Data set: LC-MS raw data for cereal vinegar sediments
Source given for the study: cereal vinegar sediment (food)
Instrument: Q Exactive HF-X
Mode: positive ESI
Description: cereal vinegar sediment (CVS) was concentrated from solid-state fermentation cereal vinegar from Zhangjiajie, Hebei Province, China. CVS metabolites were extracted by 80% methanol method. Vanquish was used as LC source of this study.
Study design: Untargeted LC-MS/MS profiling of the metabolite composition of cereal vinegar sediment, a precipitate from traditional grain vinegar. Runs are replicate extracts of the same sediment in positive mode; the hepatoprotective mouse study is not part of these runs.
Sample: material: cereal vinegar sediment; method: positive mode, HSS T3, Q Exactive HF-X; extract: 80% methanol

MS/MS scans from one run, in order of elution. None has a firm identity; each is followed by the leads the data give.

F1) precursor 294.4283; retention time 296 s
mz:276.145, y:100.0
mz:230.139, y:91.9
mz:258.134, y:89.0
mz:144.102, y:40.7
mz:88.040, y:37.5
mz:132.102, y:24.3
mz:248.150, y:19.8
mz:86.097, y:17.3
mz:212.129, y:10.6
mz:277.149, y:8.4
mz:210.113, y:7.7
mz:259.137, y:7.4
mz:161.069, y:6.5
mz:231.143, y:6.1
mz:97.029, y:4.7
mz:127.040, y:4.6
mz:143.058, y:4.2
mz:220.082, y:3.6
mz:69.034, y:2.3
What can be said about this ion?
Low-mass fragments fit 88.040 C3H6NO2+, 86.097 C5H12N+. No formula scored well. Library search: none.

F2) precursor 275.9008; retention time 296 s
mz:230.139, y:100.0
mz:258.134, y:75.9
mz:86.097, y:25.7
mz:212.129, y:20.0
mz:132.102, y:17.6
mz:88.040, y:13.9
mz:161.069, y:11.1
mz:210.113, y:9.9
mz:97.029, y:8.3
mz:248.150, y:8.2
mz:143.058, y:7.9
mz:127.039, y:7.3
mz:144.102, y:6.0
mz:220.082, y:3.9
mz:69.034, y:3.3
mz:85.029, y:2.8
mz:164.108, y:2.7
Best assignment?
No formula scored well. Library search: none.

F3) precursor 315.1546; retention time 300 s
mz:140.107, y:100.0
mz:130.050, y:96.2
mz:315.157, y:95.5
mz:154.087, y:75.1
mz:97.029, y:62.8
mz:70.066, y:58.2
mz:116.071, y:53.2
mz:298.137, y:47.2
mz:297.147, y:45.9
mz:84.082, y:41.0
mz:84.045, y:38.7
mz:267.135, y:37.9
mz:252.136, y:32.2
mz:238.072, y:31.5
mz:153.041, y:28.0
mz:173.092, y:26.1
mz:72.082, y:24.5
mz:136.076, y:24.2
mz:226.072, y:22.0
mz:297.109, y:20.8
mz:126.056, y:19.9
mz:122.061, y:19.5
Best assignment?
Tentative composition C14H23N2O6+. This scan alone may not settle the call. Estimated probability 0.76.
Fragment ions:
  70.066 C4H8N+
  72.082 C4H10N+
  84.045 C4H6NO+
  84.082 C5H10N+
  97.029 C5H5O2+
  116.071 C5H10NO2+
  122.061 C7H8NO+
  126.056 C6H8NO2+
  130.050 C5H8NO3+
  136.076 C8H10NO+
  140.107 C8H14NO+
  154.087 C8H12NO2+
  173.092 C7H13N2O3+
  226.072 C10H12NO5+ (C4H11NO lost)
  238.072 C11H12NO5+ (C3H11NO lost)
  267.135 C13H19N2O4+ (CH4O2 lost)
  315.157 C14H23N2O6+ (precursor)

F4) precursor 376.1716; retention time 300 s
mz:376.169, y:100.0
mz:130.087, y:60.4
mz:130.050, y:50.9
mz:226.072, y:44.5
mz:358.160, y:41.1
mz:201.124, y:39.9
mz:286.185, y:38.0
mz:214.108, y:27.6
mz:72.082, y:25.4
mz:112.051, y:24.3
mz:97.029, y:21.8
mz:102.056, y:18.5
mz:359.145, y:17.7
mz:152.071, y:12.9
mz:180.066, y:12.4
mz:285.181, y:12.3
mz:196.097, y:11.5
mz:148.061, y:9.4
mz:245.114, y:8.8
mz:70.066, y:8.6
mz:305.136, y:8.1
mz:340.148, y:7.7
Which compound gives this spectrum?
Tentative composition C15H26N3O8+. Estimated probability 0.80.
Possible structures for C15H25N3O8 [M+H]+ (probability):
  Val-Glu-Glu, CC(C)C(N)C(=O)NC(CCC(=O)O)C(=O)NC(CCC(=O)O)C(=O)O: 13%
  Glu-Val-Glu, CC(C)C(NC(=O)C(N)CCC(=O)O)C(=O)NC(CCC(=O)O)C(=O)O: 6%
  CCC(=O)NCCCCC(NC(=O)NC(CCC(=O)O)C(=O)O)C(=O)O: 3%
  something else: 78%
Fragment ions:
  70.066 C4H8N+
  72.082 C4H10N+
  97.029 C5H5O2+
  102.056 C4H8NO2+
  112.051 C4H6N3O+
  130.050 C5H8NO3+
  130.087 C6H12NO2+
  148.061 C5H10NO4+
  152.071 C8H10NO2+
  180.066 C9H10NO3+
  196.097 C10H14NO3+
  201.124 C9H17N2O3+
  214.108 C10H16NO4+
  226.072 C10H12NO5+
  245.114 C10H17N2O5+
  305.136 C12H21N2O7+ (C3H5NO lost)

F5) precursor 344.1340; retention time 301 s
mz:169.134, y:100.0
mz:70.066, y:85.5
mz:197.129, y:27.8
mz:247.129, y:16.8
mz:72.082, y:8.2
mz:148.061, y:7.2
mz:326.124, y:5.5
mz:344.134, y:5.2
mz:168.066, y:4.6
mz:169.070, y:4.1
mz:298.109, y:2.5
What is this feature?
Composition C15H22NO8+; not identified further. This scan alone may not settle the call. Some main peaks are unassigned, so the spectrum may be mixed.

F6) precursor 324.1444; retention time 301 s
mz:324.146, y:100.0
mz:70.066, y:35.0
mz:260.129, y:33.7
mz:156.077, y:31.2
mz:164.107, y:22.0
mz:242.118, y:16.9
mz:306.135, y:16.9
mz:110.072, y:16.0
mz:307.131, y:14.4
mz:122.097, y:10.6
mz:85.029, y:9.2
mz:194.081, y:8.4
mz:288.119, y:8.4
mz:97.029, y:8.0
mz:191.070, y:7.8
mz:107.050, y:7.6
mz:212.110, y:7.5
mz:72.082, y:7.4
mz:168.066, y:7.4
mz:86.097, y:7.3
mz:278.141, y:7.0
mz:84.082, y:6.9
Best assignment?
Tentative composition C16H22NO6+. Estimated probability 0.72.
Fragment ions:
  70.066 C4H8N+
  72.082 C4H10N+
  84.082 C5H10N+
  85.029 C4H5O2+
  86.097 C5H12N+
  97.029 C5H5O2+
  107.050 C7H7O+
  122.097 C8H12N+
  164.107 C10H14NO+
  168.066 C8H10NO3+
  191.070 C11H11O3+
  194.081 C10H12NO3+
  242.118 C15H16NO2+ (CH6O4 lost)
  260.129 C15H18NO3+ (CH2O2 + H2O lost)
  278.141 C15H20NO4+ (CH2O2 lost)
  306.135 C16H20NO5+ (H2O lost)
  324.146 C16H22NO6+ (precursor)

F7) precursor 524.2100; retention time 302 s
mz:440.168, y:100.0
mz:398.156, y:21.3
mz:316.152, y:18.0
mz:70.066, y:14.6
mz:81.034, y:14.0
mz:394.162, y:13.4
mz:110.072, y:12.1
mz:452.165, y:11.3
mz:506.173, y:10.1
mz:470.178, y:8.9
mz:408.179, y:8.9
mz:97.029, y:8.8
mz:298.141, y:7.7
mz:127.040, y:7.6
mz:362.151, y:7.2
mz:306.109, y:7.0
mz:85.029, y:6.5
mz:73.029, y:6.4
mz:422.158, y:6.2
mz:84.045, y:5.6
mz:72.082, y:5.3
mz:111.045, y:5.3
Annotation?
Low-mass fragments fit 127.040 C6H7O3+, 110.072 C5H8N3+, 97.029 C5H5O2+, 85.029 C4H5O2+, 84.045 C4H6NO+, 81.034 C5H5O+, 73.029 C3H5O2+, 72.082 C4H10N+, 70.066 C4H8N+. No formula scored well. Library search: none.

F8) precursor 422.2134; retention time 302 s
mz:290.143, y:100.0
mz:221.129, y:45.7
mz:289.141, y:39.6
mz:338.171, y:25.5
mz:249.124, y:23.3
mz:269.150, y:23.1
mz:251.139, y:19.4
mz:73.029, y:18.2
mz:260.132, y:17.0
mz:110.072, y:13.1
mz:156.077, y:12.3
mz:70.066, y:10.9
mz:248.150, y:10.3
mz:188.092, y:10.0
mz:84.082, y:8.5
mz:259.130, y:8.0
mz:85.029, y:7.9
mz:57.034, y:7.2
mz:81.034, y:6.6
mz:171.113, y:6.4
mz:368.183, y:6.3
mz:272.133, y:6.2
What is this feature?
Low-mass fragments fit 156.077 C6H10N3O2+, 110.072 C5H8N3+, 85.029 C4H5O2+, 81.034 C5H5O+, 73.029 C3H5O2+, 70.066 C4H8N+. Candidate ion formulas, none certain: C18H36N3O4S2+ (75% of fragment height). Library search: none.

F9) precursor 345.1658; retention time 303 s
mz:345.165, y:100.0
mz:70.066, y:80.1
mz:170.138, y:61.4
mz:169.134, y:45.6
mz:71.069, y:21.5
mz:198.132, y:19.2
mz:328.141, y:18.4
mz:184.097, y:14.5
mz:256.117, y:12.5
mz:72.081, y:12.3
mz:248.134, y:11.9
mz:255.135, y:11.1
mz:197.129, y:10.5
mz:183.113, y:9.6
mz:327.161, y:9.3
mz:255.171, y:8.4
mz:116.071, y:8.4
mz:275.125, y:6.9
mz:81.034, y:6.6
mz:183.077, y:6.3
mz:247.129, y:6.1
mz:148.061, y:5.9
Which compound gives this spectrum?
Neutral losses: NH3 to 328.141, C6H10O5 to 183.113, C6H8O6 to 169.134. Low-mass fragments fit 169.134 C9H17N2O+, 148.061 C5H10NO4+, 116.071 C5H10NO2+, 81.034 C5H5O+, 72.081 C4H10N+, 70.066 C4H8N+. No formula scored well. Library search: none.

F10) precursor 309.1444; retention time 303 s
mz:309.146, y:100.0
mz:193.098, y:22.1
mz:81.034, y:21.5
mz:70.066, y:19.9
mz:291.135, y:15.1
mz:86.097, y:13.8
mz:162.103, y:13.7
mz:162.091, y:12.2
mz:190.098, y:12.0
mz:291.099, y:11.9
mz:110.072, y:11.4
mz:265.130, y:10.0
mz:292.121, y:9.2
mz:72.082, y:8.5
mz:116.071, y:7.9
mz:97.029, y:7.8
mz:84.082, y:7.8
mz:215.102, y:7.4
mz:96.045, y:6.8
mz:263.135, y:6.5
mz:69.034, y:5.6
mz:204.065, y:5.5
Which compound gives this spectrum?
Tentative composition C15H21N2O5+. Another ion of the same compound would help confirm this. Estimated probability 0.75.
Fragment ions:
  69.034 C4H5O+
  70.066 C4H8N+
  72.082 C4H10N+
  81.034 C5H5O+
  84.082 C5H10N+
  86.097 C5H12N+
  96.045 C5H6NO+
  97.029 C5H5O2+
  116.071 C5H10NO2+
  162.091 C10H12NO+
  193.098 C10H13N2O2+
  204.065 C11H10NO3+
  291.135 C15H19N2O4+ (H2O lost)
  309.146 C15H21N2O5+ (precursor)

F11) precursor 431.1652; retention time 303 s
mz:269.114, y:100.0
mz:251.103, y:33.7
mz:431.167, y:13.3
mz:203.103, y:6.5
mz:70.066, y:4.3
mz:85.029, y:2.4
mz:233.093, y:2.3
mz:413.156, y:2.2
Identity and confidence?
Neutral losses: C6H10O5 to 269.114, C6H12O6 to 251.103. Candidate ion formulas, none certain: C18H27N2O10+ (89% of fragment height). The first would be C18H26N2O10 as [M+H]+. Assuming C18H27N2O10+: peaks explained: 269.114 C12H17N2O5+, 251.103 C12H15N2O4+, 203.103 C8H15N2O4+, 70.066 C4H8N+. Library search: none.

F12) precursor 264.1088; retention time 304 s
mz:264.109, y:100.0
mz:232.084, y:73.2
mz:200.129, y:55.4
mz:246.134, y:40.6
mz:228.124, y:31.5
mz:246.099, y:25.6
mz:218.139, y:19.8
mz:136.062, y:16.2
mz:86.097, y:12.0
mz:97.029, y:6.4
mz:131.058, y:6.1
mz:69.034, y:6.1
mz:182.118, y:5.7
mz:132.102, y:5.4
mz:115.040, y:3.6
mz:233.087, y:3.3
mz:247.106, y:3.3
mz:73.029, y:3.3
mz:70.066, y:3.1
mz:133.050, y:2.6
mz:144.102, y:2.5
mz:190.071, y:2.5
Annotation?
Neutral losses: H2O to 246.099, CH4O to 232.084. Low-mass fragments fit 136.062 C5H6N5+, 132.102 C6H14NO2+, 97.029 C5H5O2+, 86.097 C5H12N+, 69.034 C4H5O+. No formula scored well. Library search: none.

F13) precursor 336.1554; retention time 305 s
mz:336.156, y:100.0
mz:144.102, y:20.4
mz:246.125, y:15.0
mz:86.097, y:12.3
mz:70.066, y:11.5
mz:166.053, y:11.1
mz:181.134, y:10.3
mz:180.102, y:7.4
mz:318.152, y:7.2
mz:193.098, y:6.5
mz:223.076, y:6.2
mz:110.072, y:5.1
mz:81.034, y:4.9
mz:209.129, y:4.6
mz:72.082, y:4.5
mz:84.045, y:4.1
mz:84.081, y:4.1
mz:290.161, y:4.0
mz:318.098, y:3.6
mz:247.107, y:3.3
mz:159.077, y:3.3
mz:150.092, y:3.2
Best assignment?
Tentative composition C16H22N3O5+. This spectrum alone may not be enough to confirm it. Estimated probability 0.69.
Fragment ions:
  70.066 C4H8N+
  72.082 C4H10N+
  81.034 C5H5O+
  84.045 C4H6NO+
  84.081 C5H10N+
  86.097 C5H12N+
  110.072 C5H8N3+
  144.102 C7H14NO2+
  150.092 C9H12NO+
  159.077 C6H11N2O3+
  166.053 C11H6N2+•
  180.102 C10H14NO2+
  181.134 C10H17N2O+
  193.098 C10H13N2O2+
  209.129 C11H17N2O2+
  223.076 C15H11O2+
  246.125 C13H16N3O2+ (C3H6O3 lost)
  336.156 C16H22N3O5+ (precursor)

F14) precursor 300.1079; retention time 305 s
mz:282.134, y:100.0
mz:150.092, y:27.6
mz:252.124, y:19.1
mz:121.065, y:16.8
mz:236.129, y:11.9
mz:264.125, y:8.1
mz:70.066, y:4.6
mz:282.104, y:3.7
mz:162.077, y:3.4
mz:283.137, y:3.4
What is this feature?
Tentative composition C13H18NO7+. Another ion of the same compound would help confirm this.

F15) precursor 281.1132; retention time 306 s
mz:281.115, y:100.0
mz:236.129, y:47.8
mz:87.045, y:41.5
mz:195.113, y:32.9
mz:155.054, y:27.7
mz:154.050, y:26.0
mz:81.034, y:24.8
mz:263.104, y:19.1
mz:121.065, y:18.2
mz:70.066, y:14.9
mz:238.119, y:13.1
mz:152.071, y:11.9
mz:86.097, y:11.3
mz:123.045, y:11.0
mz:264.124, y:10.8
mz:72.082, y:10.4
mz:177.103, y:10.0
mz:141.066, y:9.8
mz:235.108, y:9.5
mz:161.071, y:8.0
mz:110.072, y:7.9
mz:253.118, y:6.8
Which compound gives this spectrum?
Tentative composition C13H17N2O5+. This scan alone may not settle the call. Estimated probability 0.86.
Fragment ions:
  70.066 C4H8N+
  72.082 C4H10N+
  81.034 C5H5O+
  86.097 C5H12N+
  87.045 C4H7O2+
  121.065 C8H9O+
  123.045 C7H7O2+
  141.066 C6H9N2O2+
  152.071 C8H10NO2+
  154.050 C7H8NO3+
  161.071 C9H9N2O+
  177.103 C10H13N2O+
  195.113 C10H15N2O2+ (C3H2O3 lost)
  235.108 C12H15N2O3+ (CH2O2 lost)
  263.104 C13H15N2O4+ (H2O lost)
  281.115 C13H17N2O5+ (precursor)

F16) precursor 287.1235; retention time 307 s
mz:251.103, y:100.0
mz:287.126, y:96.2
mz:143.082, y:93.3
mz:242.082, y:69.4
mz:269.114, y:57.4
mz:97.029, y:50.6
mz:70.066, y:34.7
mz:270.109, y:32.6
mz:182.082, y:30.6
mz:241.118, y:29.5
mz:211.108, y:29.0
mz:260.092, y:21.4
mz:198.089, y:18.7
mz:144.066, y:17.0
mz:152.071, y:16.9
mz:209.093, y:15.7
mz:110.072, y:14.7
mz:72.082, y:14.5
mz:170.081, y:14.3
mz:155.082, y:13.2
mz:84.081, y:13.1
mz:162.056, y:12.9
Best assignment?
Tentative composition C12H19N2O6+. Estimated probability 0.72.
Fragment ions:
  70.066 C4H8N+
  72.082 C4H10N+
  84.081 C5H10N+
  97.029 C5H5O2+
  143.082 C6H11N2O2+
  144.066 C6H10NO3+
  152.071 C8H10NO2+
  155.082 C7H11N2O2+
  162.056 C9H8NO2+
  170.081 C8H12NO3+
  182.082 C9H12NO3+
  198.089 C10H14O4+•
  209.093 C10H13N2O3+ (C2H6O3 lost)
  211.108 C10H15N2O3+ (C2H4O3 lost)
  251.103 C12H15N2O4+ (2 H2O lost)
  269.114 C12H17N2O5+ (H2O lost)
  287.126 C12H19N2O6+ (precursor)

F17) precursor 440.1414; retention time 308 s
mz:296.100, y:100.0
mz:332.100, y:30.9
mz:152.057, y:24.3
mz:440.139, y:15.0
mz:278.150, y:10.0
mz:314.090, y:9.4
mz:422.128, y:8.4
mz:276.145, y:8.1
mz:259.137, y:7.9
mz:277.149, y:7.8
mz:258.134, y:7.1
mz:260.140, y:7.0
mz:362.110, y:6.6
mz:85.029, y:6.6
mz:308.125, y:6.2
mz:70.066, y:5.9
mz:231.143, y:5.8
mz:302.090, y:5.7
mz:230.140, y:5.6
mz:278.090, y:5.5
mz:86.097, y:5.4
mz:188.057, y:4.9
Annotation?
Tentative composition C17H22N5O9+. Estimated probability 0.75.
Fragment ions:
  70.066 C4H8N+
  85.029 C4H5O2+
  86.097 C5H12N+
  152.057 C5H6N5O+
  260.140 C14H18N3O2+
  278.090 C11H12N5O4+
  278.150 C14H20N3O3+
  296.100 C11H14N5O5+
  302.090 C13H12N5O4+
  308.125 C14H18N3O5+
  314.090 C14H12N5O4+
  362.110 C15H16N5O6+ (C2H6O3 lost)
  440.139 C17H22N5O9+ (precursor)

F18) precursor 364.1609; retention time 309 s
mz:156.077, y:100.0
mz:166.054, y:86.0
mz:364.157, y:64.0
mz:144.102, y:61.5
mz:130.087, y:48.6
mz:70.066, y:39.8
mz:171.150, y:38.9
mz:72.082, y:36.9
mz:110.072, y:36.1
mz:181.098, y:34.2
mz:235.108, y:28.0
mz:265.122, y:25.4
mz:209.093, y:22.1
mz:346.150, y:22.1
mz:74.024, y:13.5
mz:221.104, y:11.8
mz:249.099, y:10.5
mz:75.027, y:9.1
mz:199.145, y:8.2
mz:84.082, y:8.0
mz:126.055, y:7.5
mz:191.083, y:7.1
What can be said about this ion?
Low-mass fragments fit 171.150 C9H19N2O+, 156.077 C6H10N3O2+, 144.102 C7H14NO2+, 130.087 C6H12NO2+, 126.055 C6H8NO2+, 110.072 C5H8N3+, 84.082 C5H10N+, 74.024 C2H4NO2+, 72.082 C4H10N+, 70.066 C4H8N+. Candidate ion formulas, none certain: C16H22N5O5+ (88% of fragment height). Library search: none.

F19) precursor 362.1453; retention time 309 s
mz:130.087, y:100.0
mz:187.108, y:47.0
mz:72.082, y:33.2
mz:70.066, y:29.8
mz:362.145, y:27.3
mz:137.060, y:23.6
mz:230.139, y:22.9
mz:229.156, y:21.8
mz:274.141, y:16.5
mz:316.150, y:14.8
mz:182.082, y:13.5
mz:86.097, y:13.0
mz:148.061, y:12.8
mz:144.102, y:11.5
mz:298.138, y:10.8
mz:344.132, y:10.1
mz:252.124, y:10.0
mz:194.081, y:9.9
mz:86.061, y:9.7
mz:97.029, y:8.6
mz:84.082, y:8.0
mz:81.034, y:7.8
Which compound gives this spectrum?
Neutral losses: C6H12O6 to 182.082. Low-mass fragments fit 148.061 C5H10NO4+, 144.102 C7H14NO2+, 130.087 C6H12NO2+, 97.029 C5H5O2+, 86.097 C5H12N+, 86.061 C4H8NO+, 84.082 C5H10N+, 81.034 C5H5O+, 72.082 C4H10N+, 70.066 C4H8N+. No formula scored well. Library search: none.

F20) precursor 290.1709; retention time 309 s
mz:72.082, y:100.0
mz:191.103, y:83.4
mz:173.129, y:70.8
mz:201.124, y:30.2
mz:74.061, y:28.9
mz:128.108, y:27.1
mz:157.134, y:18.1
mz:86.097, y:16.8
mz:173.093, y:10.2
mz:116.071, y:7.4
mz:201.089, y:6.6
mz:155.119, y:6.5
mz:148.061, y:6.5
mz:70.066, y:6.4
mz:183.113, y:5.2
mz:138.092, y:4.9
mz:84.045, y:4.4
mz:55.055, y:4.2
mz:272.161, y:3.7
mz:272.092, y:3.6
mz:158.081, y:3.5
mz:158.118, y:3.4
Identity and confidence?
[M+H]+ of C12H23N3O5; a weak lead is Val-Thr-Ala, CC(NC(=O)C(NC(=O)C(N)C(C)C)C(C)O)C(=O)O or something close to it. Estimated probability 0.50.
Possible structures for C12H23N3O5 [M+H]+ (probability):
  Val-Thr-Ala, CC(NC(=O)C(NC(=O)C(N)C(C)C)C(C)O)C(=O)O: 41%
  something else: 59%
Fragment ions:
  55.055 C4H7+
  70.066 C4H8N+
  72.082 C4H10N+
  74.061 C3H8NO+
  84.045 C4H6NO+
  86.097 C5H12N+
  116.071 C5H10NO2+
  128.108 C7H14NO+
  138.092 C8H12NO+
  148.061 C5H10NO4+
  155.119 C8H15N2O+
  157.134 C8H17N2O+
  173.093 C7H13N2O3+
  173.129 C8H17N2O2+
  183.113 C9H15N2O2+
  191.103 C7H15N2O4+ (C5H9NO lost)
  201.124 C9H17N2O3+ (C3H7NO2 lost)

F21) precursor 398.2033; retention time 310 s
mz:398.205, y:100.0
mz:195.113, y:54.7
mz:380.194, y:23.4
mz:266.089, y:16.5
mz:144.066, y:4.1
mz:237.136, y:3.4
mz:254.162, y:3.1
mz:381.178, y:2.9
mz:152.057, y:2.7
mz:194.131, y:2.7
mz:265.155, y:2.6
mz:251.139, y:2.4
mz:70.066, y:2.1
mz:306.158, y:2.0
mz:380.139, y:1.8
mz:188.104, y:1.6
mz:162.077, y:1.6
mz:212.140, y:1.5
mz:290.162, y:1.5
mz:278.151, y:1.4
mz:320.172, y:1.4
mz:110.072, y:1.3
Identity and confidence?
Neutral losses: H2O to 380.194. Low-mass fragments fit 144.066 C6H10NO3+. No formula scored well. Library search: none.

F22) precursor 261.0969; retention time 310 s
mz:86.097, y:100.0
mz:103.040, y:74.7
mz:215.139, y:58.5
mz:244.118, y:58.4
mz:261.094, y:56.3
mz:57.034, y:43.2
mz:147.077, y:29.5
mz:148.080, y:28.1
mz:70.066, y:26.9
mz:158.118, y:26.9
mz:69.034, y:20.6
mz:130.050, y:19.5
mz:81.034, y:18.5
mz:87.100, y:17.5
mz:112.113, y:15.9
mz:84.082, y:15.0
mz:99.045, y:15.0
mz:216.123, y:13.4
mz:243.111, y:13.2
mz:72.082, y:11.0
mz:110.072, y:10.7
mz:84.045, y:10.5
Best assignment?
Neutral losses: C6H10O5 to 99.045, C6H12O6 to 81.034. Low-mass fragments fit 130.050 C5H8NO3+, 110.072 C5H8N3+, 103.040 C4H7O3+, 99.045 C5H7O2+, 86.097 C5H12N+, 84.082 C5H10N+, 84.045 C4H6NO+, 81.034 C5H5O+, 72.082 C4H10N+, 70.066 C4H8N+, 69.034 C4H5O+. No formula scored well. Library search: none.
